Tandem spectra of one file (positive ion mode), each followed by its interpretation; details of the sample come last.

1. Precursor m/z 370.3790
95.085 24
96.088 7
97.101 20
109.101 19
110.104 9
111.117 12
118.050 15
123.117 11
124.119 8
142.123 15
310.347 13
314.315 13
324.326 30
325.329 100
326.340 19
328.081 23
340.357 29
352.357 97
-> Fragments with one fitting formula: 142.123 C8H16NO+, 118.050 C4H8NO3+, 109.101 C8H13+, 97.101 C7H13+, 95.085 C7H11+. Elutes at 38.3 min.

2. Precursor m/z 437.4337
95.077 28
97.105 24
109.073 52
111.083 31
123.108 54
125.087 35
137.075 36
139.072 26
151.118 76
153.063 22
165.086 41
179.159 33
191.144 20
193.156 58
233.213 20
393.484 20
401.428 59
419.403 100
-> Composition C29H57O2+; not identified further. A better scan would help confirm this. Some main peaks are unassigned, so the spectrum may be mixed. Elutes at 38.5 min.

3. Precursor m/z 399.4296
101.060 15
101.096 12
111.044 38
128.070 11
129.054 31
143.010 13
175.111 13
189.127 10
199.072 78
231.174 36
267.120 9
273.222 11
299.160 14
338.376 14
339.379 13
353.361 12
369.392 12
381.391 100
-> No confident match or formula. Elutes at 38.6 min.

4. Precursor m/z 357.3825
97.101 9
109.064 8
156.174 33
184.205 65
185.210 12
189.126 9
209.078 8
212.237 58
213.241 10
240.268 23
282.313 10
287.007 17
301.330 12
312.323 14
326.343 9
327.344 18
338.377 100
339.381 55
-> Fragments with one fitting formula: 156.174 C10H22N+, 97.101 C7H13+. Elutes at 38.7 min.

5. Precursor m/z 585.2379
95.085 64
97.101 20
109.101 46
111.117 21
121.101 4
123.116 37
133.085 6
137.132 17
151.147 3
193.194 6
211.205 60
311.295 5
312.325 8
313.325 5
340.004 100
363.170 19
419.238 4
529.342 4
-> Fragments with one fitting formula: 123.116 C9H15+, 111.117 C8H15+, 109.101 C8H13+, 97.101 C7H13+, 95.085 C7H11+. Elutes at 38.8 min.

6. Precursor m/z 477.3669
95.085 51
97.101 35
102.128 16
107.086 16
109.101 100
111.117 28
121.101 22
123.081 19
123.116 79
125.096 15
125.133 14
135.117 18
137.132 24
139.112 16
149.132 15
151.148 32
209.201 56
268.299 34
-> Fragments with one fitting formula: 151.148 C11H19+, 123.116 C9H15+, 109.101 C8H13+, 97.101 C7H13+, 95.085 C7H11+. Formula candidates: C28H49N2O4+, score 0.68. Elutes at 38.9 min.

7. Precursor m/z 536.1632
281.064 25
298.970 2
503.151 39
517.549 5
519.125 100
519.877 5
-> Likely siloxane background ion. A better scan would help confirm this. Elutes at 39.0 min.

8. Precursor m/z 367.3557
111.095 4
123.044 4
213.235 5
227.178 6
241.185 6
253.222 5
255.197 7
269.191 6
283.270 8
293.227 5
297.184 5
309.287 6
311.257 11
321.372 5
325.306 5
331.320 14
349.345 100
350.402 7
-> Losses from the precursor: H2O to 349.345. Likely the lipid FA 24:1 (C24H46O2, [M+H]+). Elutes at 39.1 min.

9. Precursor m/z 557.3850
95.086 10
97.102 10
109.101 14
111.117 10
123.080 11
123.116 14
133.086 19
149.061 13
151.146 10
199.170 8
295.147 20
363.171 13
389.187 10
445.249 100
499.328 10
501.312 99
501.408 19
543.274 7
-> Fragments with one fitting formula: 123.116 C9H15+, 111.117 C8H15+, 109.101 C8H13+, 97.102 C7H13+, 95.086 C7H11+. Elutes at 39.1 min.

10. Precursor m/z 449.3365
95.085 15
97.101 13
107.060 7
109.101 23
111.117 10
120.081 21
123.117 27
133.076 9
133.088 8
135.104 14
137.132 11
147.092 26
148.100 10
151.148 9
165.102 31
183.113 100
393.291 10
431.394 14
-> Fragments with one fitting formula: 147.092 C9H11N2+, 123.117 C9H15+, 120.081 C8H10N+, 109.101 C8H13+, 95.085 C7H11+. Formula candidates: C26H45N2O4+, score 0.47. Elutes at 39.2 min.

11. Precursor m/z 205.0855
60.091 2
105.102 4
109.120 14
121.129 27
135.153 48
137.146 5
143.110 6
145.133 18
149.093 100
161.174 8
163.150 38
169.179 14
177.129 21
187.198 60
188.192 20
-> Composition C12H13O3+; not identified further. A better scan would help confirm this. Some main peaks are unassigned, so the spectrum may be mixed. Elutes at 39.3 min.

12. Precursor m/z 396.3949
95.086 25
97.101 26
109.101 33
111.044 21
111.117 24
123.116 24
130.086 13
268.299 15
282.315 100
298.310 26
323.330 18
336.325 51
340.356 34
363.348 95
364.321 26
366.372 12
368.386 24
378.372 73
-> Fragments with one fitting formula: 123.116 C9H15+, 111.117 C8H15+, 109.101 C8H13+, 97.101 C7H13+, 95.086 C7H11+. Elutes at 39.4 min.

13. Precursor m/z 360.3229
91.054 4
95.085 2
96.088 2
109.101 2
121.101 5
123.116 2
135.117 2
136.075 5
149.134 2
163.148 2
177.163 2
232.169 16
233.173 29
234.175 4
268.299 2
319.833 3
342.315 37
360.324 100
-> Best ion formula, uncertain: C24H42NO+. A better scan would help confirm this. Elutes at 39.4 min.

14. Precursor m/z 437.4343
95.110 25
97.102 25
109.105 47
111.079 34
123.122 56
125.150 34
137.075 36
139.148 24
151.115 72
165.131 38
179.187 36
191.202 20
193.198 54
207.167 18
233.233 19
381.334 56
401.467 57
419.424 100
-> Losses from the precursor: H2O to 419.424. Best ion formula, uncertain: C29H57O2+. Some main peaks are unassigned, so the spectrum may be mixed. Elutes at 39.5 min.

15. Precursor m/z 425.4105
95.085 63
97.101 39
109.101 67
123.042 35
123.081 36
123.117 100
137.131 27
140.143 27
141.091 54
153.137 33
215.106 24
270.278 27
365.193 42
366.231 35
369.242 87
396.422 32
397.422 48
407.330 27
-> Fragments with one fitting formula: 123.117 C9H15+, 123.081 C8H11O+, 109.101 C8H13+, 97.101 C7H13+, 95.085 C7H11+. Elutes at 39.6 min.

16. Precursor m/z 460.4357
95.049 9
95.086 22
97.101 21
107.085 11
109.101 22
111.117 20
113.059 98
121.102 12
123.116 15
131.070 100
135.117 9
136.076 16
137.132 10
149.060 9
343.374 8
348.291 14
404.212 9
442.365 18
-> Fragments with one fitting formula: 123.116 C9H15+, 111.117 C8H15+, 109.101 C8H13+, 97.101 C7H13+, 95.086 C7H11+. Formula candidates: C27H58NO4+, score 0.55. Elutes at 39.7 min.

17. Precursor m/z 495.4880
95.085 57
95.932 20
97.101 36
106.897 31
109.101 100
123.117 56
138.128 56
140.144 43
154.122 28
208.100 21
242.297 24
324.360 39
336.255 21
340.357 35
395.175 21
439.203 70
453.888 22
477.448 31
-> Best ion formula, uncertain: C31H63N2O2+. Another ion of the same compound would help confirm this. Elutes at 39.7 min.

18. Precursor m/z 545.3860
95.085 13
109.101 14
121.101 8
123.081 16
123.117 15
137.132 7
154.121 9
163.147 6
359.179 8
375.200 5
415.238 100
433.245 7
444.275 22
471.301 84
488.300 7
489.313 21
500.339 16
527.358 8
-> Fragments with one fitting formula: 123.117 C9H15+, 123.081 C8H11O+, 121.101 C9H13+, 109.101 C8H13+, 95.085 C7H11+. Elutes at 39.7 min.

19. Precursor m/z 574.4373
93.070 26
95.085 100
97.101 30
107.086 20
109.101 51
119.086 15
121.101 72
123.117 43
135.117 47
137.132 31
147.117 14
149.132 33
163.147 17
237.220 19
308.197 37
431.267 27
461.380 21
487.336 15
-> Fragments with one fitting formula: 135.117 C10H15+, 123.117 C9H15+, 121.101 C9H13+, 109.101 C8H13+, 95.085 C7H11+. Elutes at 39.9 min.

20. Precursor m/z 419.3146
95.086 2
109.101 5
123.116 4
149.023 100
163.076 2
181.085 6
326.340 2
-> Likely formula C26H42O4 ([M+H]+, ion C26H43O4+). Elutes at 40.0 min.
Ranked candidates for C26H42O4 [M+H]+: 2-(16-methylheptadecoxycarbonyl)benzoic acid, CC(C)CCCCCCCCCCCCCCCOC(=O)c1ccccc1C(=O)O (0.06); 2-octadecoxycarbonylbenzoic acid, CCCCCCCCCCCCCCCCCCOC(=O)c1ccccc1C(=O)O (0.05); none of these (0.89)

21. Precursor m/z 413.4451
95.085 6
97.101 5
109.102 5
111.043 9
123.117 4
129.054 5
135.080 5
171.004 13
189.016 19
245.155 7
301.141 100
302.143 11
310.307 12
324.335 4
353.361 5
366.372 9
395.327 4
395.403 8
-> Fragments with one fitting formula: 109.102 C8H13+, 97.101 C7H13+, 95.085 C7H11+. Elutes at 40.1 min.

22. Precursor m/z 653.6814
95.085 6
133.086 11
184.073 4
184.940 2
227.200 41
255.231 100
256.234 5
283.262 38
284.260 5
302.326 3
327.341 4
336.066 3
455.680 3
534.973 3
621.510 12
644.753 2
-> Fragments with one fitting formula: 95.085 C7H11+. Formula candidates: C43H89O3+, score 0.30. Elutes at 40.2 min.

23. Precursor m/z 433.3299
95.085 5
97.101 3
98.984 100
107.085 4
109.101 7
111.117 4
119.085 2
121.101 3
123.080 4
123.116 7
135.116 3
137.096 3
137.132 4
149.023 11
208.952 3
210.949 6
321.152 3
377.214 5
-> Best ion formula, uncertain: C27H45O4+. A better scan would help confirm this. Some main peaks are unassigned, so the spectrum may be mixed. Elutes at 40.3 min.

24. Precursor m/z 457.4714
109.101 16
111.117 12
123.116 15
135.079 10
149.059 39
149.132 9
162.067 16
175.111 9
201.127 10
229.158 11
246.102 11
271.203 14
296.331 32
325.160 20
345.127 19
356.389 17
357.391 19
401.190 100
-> Fragments with one fitting formula: 149.132 C11H17+, 123.116 C9H15+, 111.117 C8H15+, 109.101 C8H13+. Elutes at 40.4 min.

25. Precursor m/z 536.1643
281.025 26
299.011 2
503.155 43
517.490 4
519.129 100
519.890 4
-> Likely siloxane background ion. A better scan would help confirm this. Elutes at 40.5 min.

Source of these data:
Organism: Homo sapiens
Instrument: LTQ Orbitrap Velos
Sample metadata: time: 48 h; treatment: mock infection (control); material: primary lung fibroblasts; method: lipidomics LC-MS/MS, HSST3 column, positive mode
Dataset: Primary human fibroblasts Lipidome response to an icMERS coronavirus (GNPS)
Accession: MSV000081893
